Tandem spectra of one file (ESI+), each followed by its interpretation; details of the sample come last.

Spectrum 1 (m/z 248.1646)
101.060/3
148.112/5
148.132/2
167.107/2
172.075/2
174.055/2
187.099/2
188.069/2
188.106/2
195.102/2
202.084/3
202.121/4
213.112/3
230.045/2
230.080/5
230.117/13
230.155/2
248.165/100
Tentative composition C15H22NO2+. RT = 4.2 min

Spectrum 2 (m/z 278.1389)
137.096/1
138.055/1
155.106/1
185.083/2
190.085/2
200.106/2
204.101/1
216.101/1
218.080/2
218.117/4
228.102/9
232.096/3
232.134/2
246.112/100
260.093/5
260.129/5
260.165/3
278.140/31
Ion C15H20NO4+, likely [M+H]+ of C15H19NO4; structure open. Estimated probability 0.88. RT = 4.3 min.
Fragment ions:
  228.102 C14H14NO2+
  246.112 C14H16NO3+
  278.140 C15H20NO4+ (precursor)

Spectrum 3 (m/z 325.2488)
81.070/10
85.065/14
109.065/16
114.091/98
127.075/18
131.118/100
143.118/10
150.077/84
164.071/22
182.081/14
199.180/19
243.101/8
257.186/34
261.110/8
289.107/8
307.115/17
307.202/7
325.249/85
Tentative composition C18H33N2O3+. Estimated probability 0.61. RT = 4.5 min.
Fragment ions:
  81.070 C6H9+
  85.065 C5H9O+
  109.065 C7H9O+
  114.091 C6H12NO+
  127.075 C7H11O2+
  131.118 C6H15N2O+
  143.118 C7H15N2O+
  164.071 C9H10NO2+
  182.081 C9H12NO3+
  199.180 C11H23N2O+
  257.186 C13H25N2O3+
  325.249 C18H33N2O3+ (precursor)

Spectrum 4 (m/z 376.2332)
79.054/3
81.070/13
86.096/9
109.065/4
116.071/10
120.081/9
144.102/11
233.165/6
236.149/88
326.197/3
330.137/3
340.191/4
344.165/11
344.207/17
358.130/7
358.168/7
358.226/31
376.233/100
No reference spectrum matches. No confident formula. Precursor loses CH4O to 344.207. Small ions: 144.102 C7H14NO2+, 120.081 C8H10N+, 116.071 C5H10NO2+, 86.096 C5H12N+, 81.070 C6H9+. RT = 4.5 min

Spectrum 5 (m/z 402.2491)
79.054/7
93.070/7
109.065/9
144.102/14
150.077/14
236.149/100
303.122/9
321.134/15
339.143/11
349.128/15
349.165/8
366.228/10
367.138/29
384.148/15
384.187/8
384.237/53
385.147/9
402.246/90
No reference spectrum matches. Ranked ion formulas (unconfirmed): C20H36NO7+ (score 0.80, explains 50%). Top candidate: [M+H]+ of C20H35NO7. Under C20H36NO7+: main product ions: 384.237 C20H34NO6+, 366.228 C20H32NO5+, 236.149 C10H22NO5+, 144.102 C7H14NO2+, 109.065 C7H9O+, 93.070 C7H9+, 79.054 C6H7+. Precursor loses H2O to 384.237, 2 H2O to 366.228. RT = 4.7 min

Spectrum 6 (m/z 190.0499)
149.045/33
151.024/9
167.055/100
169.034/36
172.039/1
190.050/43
The ion is C10H8NO3+. Some main peaks are unassigned, so the spectrum may be mixed. RT = 4.8 min

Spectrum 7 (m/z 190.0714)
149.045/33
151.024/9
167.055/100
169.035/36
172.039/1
Likely siloxane background ion. Estimated probability 0.95. RT = 4.8 min

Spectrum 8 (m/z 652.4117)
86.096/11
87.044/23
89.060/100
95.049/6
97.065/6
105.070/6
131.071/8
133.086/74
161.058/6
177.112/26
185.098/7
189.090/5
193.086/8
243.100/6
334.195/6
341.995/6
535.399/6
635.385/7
[M+NH4]+ of C28H58O15, probably HO-PEG14-OH, OCCOCCOCCOCCOCCOCCOCCOCCOCCOCCOCCOCCOCCOCCO. Likely class: Organooxygen compounds. Estimated probability 0.82. RT = 4.8 min.
Structure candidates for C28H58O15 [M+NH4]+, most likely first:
  HO-PEG14-OH, OCCOCCOCCOCCOCCOCCOCCOCCOCCOCCOCCOCCOCCOCCO (0.82)
  other (0.18)
Fragment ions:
  87.044 C4H7O2+
  89.060 C4H9O2+ (piece *CCOCCO)
  95.049 C6H7O+
  97.065 C6H9O+
  105.070 C8H9+
  131.071 C6H11O3+
  133.086 C6H13O3+ (piece *CCOCCOCCO)
  177.112 C8H17O4+ (piece *CCOCCOCCOCCO)
  193.086 C11H13O3+
  635.385 C28H59O15+

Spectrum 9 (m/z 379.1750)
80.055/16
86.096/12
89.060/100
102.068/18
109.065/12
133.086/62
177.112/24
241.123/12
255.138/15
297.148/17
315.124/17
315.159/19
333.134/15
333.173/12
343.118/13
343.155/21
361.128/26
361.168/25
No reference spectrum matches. No confident formula. Precursor loses CH2O2 + H2O to 315.159. Small ions: 133.086 C6H13O3+, 109.065 C7H9O+, 89.060 C4H9O2+, 86.096 C5H12N+. Commonly read as 133.086 (polyethylene glycol unit), 89.060 (polyethylene glycol unit), though other structures fit. RT = 5.0 min

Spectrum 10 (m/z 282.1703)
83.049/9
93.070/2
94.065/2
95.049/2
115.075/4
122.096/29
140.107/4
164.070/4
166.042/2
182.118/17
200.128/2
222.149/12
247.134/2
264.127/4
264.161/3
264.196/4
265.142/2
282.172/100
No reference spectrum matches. Ranked ion formulas (unconfirmed): C15H24NO4+ (score 0.88, explains 67%). Under C15H24NO4+: fragment formulas: 247.134 C15H19O3+, 222.149 C13H20NO2+, 200.128 C10H18NO3+, 182.118 C10H16NO2+, 164.070 C9H10NO2+, 140.107 C8H14NO+, 122.096 C8H12N+, 115.075 C6H11O2+, 95.049 C6H7O+, 94.065 C6H8N+, 93.070 C7H9+, 83.049 C5H7O+. Precursor loses C2H4O2 to 222.149. RT = 5.1 min

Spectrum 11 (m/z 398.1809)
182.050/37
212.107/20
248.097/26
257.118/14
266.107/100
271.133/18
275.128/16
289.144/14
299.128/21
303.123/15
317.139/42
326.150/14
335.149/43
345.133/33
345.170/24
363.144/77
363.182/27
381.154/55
The ion is C19H28NO8+. Estimated probability 0.99. RT = 5.1 min.
Fragment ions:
  212.107 C14H14NO+
  257.118 C16H17O3+
  271.133 C17H19O3+
  275.128 C16H19O4+
  289.144 C17H21O4+
  299.128 C18H19O4+
  303.123 C17H19O5+
  317.139 C18H21O5+
  335.149 C18H23O6+
  345.133 C19H21O6+
  363.144 C19H23O7+
  381.154 C19H25O8+

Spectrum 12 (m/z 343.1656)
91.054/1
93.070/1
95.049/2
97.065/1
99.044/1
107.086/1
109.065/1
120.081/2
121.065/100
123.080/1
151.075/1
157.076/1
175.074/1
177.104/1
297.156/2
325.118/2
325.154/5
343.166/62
Ion C19H23N2O4+, likely [M+H]+ of C19H22N2O4; structure open. Estimated probability 0.77. RT = 5.2 min.
Fragment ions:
  121.065 C8H9O+
  325.154 C19H21N2O3+
  343.166 C19H23N2O4+ (precursor)

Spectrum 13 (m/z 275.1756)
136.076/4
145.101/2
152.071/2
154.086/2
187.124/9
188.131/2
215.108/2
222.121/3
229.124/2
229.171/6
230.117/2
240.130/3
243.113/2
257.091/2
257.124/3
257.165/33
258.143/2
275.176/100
Tentative composition C16H23N2O2+. Another ion of the same compound would help confirm this. Estimated probability 0.54. RT = 5.2 min.
Fragment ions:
  136.076 C8H10NO+
  145.101 C11H13+
  152.071 C8H10NO2+
  154.086 C8H12NO2+
  187.124 C12H15N2+
  230.117 C14H16NO2+
  257.165 C16H21N2O+
  275.176 C16H23N2O2+ (precursor)

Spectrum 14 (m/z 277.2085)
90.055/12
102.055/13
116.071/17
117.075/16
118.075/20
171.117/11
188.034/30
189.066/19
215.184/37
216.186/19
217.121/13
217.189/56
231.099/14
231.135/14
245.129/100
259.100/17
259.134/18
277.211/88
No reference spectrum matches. No confident formula. RT = 5.3 min

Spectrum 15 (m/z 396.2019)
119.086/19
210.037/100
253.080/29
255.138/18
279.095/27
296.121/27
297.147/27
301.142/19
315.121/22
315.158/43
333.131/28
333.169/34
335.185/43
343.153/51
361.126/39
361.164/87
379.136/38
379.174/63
Ion C20H30NO7+, likely [M+NH4]+ of C20H26O7; structure open. Estimated probability 0.98. RT = 5.7 min.
Fragment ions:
  119.086 C9H11+
  255.138 C17H19O2+
  297.147 C19H21O3+
  333.169 C19H25O5+
  335.185 C19H27O5+
  343.153 C20H23O5+
  361.164 C20H25O6+
  379.174 C20H27O7+

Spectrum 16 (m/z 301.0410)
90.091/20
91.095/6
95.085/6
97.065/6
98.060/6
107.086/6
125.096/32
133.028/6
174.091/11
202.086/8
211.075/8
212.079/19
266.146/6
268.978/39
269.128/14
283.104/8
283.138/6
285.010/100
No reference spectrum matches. No confident formula. Small ions: 98.060 C5H8NO+, 97.065 C6H9O+, 95.085 C7H11+, 90.091 C4H12NO+. RT = 5.7 min

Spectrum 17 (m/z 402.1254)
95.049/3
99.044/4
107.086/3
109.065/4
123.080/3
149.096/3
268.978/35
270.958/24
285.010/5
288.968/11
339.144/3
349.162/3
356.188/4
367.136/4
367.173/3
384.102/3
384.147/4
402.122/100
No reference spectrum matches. No confident formula. Small ions: 149.096 C10H13O+, 109.065 C7H9O+, 107.086 C8H11+, 99.044 C5H7O2+, 95.049 C6H7O+. RT = 5.8 min

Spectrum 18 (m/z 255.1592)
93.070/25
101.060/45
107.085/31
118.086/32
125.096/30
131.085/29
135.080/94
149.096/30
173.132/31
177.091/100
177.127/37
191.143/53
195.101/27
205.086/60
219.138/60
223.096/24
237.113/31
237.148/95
Ion C14H23O4+, likely [M+H]+ of C14H22O4; structure open. Estimated probability 0.87. RT = 6.0 min.
Fragment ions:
  93.070 C7H9+
  101.060 C5H9O2+
  107.085 C8H11+
  125.096 C8H13O+
  131.085 C10H11+
  135.080 C9H11O+
  149.096 C10H13O+
  173.132 C13H17+
  177.091 C11H13O2+
  177.127 C12H17O+
  191.143 C13H19O+
  195.101 C11H15O3+
  219.138 C14H19O2+
  237.148 C14H21O3+

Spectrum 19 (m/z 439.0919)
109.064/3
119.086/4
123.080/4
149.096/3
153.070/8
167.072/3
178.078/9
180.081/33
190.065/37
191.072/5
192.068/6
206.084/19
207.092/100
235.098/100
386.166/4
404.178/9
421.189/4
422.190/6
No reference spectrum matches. Ranked ion formulas (unconfirmed): C17H19N4O8S+ (score 0.59, explains 81%). Top candidate: [M+H]+ of C17H18N4O8S. RT = 6.0 min

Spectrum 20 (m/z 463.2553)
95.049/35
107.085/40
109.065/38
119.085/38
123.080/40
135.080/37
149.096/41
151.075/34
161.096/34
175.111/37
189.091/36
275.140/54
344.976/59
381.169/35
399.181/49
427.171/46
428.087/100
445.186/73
Ion C23H35N4O6+, likely [M+H]+ of C23H34N4O6; structure open. A better scan would help confirm this. Estimated probability 0.87. RT = 6.1 min.
Fragment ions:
  95.049 C6H7O+
  107.085 C8H11+
  109.065 C7H9O+
  119.085 C9H11+
  135.080 C9H11O+
  149.096 C10H13O+
  151.075 C9H11O2+
  161.096 C11H13O+
  175.111 C12H15O+
  189.091 C12H13O2+
  381.169 C21H23N3O4+•

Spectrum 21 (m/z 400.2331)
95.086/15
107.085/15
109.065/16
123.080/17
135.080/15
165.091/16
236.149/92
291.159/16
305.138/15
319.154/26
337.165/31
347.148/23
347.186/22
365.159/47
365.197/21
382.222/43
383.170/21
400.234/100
Tentative composition C20H34NO7+. Estimated probability 0.79. RT = 6.2 min.
Fragment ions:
  95.086 C7H11+
  107.085 C8H11+
  109.065 C7H9O+
  135.080 C9H11O+
  165.091 C10H13O2+
  236.149 C10H22NO5+
  291.159 C17H23O4+
  305.138 C17H21O5+
  319.154 C18H23O5+
  337.165 C18H25O6+
  347.186 C20H27O5+
  382.222 C20H32NO6+
  400.234 C20H34NO7+ (precursor)

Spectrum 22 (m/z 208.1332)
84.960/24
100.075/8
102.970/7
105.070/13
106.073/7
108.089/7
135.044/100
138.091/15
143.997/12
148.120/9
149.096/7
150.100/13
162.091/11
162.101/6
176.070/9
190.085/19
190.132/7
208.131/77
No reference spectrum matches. Ranked ion formulas (unconfirmed): C12H18NO2+ (score 0.41, explains 38%). Precursor loses C2H6O to 162.091. Small ions: 162.091 C10H12NO+, 149.096 C10H13O+, 138.091 C8H12NO+, 105.070 C8H9+, 100.075 C5H10NO+. RT = 6.2 min

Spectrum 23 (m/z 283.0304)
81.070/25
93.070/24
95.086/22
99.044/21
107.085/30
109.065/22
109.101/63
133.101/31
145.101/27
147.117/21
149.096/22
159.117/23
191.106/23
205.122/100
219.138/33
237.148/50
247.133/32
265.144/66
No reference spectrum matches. No confident formula. Small ions: 81.070 C6H9+. RT = 6.3 min

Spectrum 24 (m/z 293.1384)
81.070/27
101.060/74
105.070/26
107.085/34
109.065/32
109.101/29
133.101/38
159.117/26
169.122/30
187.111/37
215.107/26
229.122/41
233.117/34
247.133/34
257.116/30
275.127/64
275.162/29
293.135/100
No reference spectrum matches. No confident formula. Precursor loses H2O to 275.127, CH2O2 to 247.133, C2H4O2 to 233.117, CH2O2 + H2O to 229.122. Small ions: 169.122 C10H17O2+, 159.117 C12H15+, 133.101 C10H13+, 109.101 C8H13+, 109.065 C7H9O+, 107.085 C8H11+, 105.070 C8H9+, 101.060 C5H9O2+, 81.070 C6H9+. RT = 6.3 min

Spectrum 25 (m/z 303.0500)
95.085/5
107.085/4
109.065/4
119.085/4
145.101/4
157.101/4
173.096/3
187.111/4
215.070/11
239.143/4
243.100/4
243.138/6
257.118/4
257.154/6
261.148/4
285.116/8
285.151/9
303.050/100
Tentative composition C15H11O7+. RT = 6.6 min

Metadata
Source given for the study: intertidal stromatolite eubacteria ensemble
Instrument: Q Exactive
Method: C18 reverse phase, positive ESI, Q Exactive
Material: pool water (dissolved organic matter)
Site: S6
Setting: stromatolite barrage pool
Project: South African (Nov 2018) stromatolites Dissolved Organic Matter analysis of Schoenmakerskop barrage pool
